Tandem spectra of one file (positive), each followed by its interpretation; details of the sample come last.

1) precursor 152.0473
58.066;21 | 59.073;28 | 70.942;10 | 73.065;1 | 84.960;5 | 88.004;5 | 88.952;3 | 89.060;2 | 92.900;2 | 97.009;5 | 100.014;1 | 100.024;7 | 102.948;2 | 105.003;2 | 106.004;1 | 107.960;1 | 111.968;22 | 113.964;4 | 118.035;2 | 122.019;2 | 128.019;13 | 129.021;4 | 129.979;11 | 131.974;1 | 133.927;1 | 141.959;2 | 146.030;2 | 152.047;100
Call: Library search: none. No confident formula. By mass alone: 89.060 C4H9O2+, 58.066 C3H8N+. Retention 0.1 min.

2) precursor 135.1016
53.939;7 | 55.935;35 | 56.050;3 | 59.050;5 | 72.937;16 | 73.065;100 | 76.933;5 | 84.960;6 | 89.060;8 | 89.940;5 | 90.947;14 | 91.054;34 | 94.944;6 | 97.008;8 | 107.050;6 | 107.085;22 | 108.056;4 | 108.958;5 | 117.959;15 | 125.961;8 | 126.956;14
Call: [M+H]+ of C6H14O3; a weak lead is 2-(2-Ethoxyethoxy)ethanol, CCOCCOCCO or something close to it. Retention 0.1 min.

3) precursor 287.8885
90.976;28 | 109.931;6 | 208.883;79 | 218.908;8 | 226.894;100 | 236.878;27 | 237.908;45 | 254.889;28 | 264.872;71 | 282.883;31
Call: Likely inorganic or metal-containing ion. Retention 0.2 min.

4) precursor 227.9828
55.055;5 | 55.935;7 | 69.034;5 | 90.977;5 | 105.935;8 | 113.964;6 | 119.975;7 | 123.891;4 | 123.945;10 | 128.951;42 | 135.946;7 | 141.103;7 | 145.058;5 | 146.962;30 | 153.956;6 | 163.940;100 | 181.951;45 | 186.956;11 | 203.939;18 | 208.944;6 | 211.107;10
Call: Likely inorganic or metal-containing ion. Retention 0.2 min.

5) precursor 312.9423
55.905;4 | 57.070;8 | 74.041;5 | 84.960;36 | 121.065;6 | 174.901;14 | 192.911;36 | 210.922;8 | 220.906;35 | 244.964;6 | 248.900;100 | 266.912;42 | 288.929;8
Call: Likely inorganic or metal-containing ion. Retention 0.2 min.

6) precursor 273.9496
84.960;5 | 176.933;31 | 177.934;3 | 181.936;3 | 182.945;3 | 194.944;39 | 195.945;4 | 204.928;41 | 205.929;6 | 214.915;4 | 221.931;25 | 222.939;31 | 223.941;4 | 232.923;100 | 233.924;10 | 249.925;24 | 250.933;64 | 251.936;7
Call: Likely inorganic or metal-containing ion. Retention 0.2 min.

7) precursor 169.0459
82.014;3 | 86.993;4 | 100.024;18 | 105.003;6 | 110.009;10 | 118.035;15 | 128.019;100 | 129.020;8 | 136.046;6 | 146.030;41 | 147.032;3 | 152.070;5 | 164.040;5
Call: Reads as magnesium adduct ion (MgC5H9N2O3+). Retention 0.2 min.

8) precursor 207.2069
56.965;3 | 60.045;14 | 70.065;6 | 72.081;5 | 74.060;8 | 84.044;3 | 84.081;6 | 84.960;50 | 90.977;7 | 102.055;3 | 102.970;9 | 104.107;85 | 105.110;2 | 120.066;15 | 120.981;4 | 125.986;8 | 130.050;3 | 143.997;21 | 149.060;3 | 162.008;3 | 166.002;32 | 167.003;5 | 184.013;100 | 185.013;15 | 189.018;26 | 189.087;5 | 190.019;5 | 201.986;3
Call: Possibly a dimer of the ion at 104.107. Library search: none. No confident formula. By mass alone: 104.107 C5H14NO+. Retention 0.3 min.

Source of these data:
Sample origin: Mus musculus
Instrument: Q Exactive
Preparation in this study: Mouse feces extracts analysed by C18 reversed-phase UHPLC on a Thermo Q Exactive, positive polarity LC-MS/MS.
Medium: high-fat diet
Genotype: Fpr1 knockout
Material: feces
Data set: SEED - Fpr1
Tags: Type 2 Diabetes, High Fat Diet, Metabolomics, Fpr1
